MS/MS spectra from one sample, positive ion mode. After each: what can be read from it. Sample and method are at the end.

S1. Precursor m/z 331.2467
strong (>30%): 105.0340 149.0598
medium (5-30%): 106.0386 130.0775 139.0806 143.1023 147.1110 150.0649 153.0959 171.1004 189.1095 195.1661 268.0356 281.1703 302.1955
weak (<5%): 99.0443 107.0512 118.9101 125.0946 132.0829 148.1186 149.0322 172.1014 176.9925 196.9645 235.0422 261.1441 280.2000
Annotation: [M+H]+ of C18H34O5; best candidate, uncertain: 9-(9-hydroxynonoxy)-9-oxononanoic acid, O=C(O)CCCCCCCC(=O)OCCCCCCCCCO. A better scan would help confirm this. Confidence 0.56. Retention time: 281 s.
Chance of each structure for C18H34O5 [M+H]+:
9-(9-hydroxynonoxy)-9-oxononanoic acid, O=C(O)CCCCCCCC(=O)OCCCCCCCCCO: 56%
not listed: 44%

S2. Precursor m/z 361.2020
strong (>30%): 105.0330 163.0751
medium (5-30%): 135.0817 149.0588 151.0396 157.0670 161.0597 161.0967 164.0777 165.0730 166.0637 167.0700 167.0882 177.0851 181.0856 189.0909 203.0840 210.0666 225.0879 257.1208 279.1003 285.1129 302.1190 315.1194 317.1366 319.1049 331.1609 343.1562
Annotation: Fragments: 317.1366 C18H21O5+, 189.0909 C12H13O2+, 181.0856 C10H13O3+, 167.0700 C9H11O3+, 163.0751 C10H11O2+, 105.0330 C7H5O+. Ion formula probably C21H29O5+. Confidence 0.60. Retention time: 171 s.

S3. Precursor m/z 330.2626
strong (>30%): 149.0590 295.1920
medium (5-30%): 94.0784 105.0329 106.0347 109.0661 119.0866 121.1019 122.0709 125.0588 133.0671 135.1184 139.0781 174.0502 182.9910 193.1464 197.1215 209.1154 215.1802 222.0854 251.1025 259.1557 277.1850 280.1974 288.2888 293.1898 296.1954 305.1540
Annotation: Ion formula probably C18H36NO4+. A better scan would help confirm this. Confidence 0.79. Retention time: 228 s.

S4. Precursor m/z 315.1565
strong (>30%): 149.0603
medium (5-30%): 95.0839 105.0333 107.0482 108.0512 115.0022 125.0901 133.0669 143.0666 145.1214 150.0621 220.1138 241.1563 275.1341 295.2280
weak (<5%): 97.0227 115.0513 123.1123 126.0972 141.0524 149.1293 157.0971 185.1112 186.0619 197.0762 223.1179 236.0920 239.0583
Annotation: [M+H]+ of C19H22O4; probably Platyphyllonol, O=C(CCc1ccc(O)cc1)CC(O)CCc1ccc(O)cc1 or a near isomer. A better scan would help confirm this. Confidence 0.77. Retention time: 260 s.
Chance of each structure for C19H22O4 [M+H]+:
Platyphyllonol, O=C(CCc1ccc(O)cc1)CC(O)CCc1ccc(O)cc1: 33%
not listed: 67%

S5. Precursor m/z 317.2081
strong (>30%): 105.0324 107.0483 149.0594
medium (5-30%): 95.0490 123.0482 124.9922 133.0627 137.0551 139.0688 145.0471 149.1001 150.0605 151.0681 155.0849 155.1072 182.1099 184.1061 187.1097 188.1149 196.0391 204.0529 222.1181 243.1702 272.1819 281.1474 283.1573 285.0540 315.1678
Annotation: Ion formula probably C20H29O3+. A better scan would help confirm this. Confidence 0.70. Retention time: 187 s.
Chance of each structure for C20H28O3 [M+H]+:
CC(C)c1cc(C=O)c(C2(C)CCCC(C)(C)C2C=O)cc1O: 24%
not listed: 76%

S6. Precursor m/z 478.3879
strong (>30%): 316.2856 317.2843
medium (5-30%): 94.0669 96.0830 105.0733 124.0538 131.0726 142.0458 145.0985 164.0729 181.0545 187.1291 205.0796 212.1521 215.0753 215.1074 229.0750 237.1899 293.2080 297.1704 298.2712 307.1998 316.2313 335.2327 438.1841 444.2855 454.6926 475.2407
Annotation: Fragment formulas: 317.2843 C22H37O+, 316.2856 C18H38NO3+, 298.2712 C18H36NO2+, 293.2080 C18H29O3+, 215.1074 C14H15O2+, 145.0985 C11H13+. Ion formula probably C29H52NO4+. Retention time: 278 s.

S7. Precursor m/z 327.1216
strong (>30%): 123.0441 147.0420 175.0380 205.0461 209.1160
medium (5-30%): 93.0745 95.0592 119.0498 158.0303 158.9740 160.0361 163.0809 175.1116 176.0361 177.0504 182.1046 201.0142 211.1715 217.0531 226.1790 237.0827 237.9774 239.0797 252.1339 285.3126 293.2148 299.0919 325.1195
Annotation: Ion formula probably C19H19O5+. A better scan would help confirm this. Retention time: 155 s.

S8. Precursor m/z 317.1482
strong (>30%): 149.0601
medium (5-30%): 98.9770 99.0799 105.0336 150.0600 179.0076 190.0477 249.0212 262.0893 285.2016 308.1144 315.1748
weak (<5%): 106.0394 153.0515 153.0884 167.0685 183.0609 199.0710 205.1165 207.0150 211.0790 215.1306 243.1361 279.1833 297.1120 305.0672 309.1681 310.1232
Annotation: Likely formula C17H20N2O4 ([M+H]+, ion C17H21N2O4+). A better scan would help confirm this. Confidence 0.71. Retention time: 214 s.

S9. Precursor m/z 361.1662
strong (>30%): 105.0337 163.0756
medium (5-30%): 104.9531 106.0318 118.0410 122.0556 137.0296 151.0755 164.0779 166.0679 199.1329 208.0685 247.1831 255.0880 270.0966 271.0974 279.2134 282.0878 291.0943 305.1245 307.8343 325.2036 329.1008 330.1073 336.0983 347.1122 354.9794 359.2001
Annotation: Main product ions: 163.0756 C10H11O2+, 105.0337 C7H5O+. Ion formula probably C20H25O6+. Confidence 0.60. Retention time: 224 s.

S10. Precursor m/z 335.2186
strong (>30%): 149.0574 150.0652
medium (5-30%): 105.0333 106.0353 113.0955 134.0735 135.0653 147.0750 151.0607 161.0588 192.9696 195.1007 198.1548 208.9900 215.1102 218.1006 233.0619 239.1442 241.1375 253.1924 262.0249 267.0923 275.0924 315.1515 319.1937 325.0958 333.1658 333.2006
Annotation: Ion formula probably C18H32NaO4+. Another ion of the same compound would help confirm this. Retention time: 191 s.

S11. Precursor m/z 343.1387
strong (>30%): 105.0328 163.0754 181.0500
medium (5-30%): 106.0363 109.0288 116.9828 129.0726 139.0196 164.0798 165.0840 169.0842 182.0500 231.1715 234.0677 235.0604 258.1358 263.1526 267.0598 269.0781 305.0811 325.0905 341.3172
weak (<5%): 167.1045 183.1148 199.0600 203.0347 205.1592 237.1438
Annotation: Ion formula probably C17H19N4O4+. A better scan would help confirm this. Confidence 0.77. Retention time: 162 s.

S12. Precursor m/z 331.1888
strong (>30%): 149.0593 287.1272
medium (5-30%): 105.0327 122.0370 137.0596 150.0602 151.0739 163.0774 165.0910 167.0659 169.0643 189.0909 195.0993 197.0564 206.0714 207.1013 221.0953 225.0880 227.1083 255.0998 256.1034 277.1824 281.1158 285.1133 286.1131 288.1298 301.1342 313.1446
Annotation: Ion formula probably C20H27O4+. A better scan would help confirm this. Confidence 0.65. Retention time: 200 s.

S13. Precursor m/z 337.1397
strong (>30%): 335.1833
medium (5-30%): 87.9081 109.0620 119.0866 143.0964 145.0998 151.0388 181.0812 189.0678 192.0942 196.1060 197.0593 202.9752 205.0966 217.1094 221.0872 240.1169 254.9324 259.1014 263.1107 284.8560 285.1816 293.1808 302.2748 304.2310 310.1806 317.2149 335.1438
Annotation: Ion formula probably C19H22NaO4+. Another ion of the same compound would help confirm this. Retention time: 188 s.

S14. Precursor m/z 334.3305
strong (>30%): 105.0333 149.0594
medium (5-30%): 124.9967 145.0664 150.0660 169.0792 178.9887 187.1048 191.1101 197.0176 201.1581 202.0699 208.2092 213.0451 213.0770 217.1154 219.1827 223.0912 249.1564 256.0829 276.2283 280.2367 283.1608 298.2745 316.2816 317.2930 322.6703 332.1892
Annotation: Ion formula probably C19H44NO3+. Another ion of the same compound would help confirm this. Retention time: 282 s.

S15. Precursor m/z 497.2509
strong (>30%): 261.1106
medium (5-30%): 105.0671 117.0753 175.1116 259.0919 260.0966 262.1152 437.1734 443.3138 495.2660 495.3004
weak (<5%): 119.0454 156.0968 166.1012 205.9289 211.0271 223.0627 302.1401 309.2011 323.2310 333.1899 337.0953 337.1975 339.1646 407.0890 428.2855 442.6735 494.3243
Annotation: Fragment formulas: 323.2310 C21H32NaO+, 175.1116 C12H15O+, 119.0454 C6H8NaO+. Ion formula probably C27H38NaO7+. Confidence 0.62. Retention time: 252 s.

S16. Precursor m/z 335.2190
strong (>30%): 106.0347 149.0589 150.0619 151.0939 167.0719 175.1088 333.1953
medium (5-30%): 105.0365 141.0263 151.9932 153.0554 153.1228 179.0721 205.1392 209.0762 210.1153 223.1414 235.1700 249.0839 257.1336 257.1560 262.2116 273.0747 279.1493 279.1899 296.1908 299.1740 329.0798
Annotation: Ion formula probably C20H31O4+. A better scan would help confirm this. Retention time: 228 s.

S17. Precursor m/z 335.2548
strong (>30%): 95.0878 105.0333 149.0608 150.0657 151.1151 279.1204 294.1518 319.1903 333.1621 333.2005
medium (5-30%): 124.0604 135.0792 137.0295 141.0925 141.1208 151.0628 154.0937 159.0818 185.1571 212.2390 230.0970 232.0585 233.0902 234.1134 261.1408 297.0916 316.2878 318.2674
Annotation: Ion formula probably C19H36NaO3+. Another ion of the same compound would help confirm this. Retention time: 289 s.

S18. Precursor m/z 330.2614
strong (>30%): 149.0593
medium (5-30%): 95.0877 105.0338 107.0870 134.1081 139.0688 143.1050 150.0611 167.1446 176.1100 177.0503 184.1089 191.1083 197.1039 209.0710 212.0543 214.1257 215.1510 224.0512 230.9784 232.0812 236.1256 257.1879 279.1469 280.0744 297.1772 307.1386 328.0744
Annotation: Ion formula probably C18H36NO4+. A better scan would help confirm this. Confidence 0.83. Retention time: 202 s.

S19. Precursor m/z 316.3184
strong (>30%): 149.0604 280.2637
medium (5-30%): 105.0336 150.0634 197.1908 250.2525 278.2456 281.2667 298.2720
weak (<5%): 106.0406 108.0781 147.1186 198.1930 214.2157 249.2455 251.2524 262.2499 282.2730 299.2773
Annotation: Ion formula probably C19H42NO2+. A better scan would help confirm this. Some main peaks are unassigned, so the spectrum may be mixed. Retention time: 283 s.

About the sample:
Source: Homo sapiens
Instrument: maXis
Preparation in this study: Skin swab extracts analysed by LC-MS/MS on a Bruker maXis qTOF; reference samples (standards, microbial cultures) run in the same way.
Material: skin swab
Project: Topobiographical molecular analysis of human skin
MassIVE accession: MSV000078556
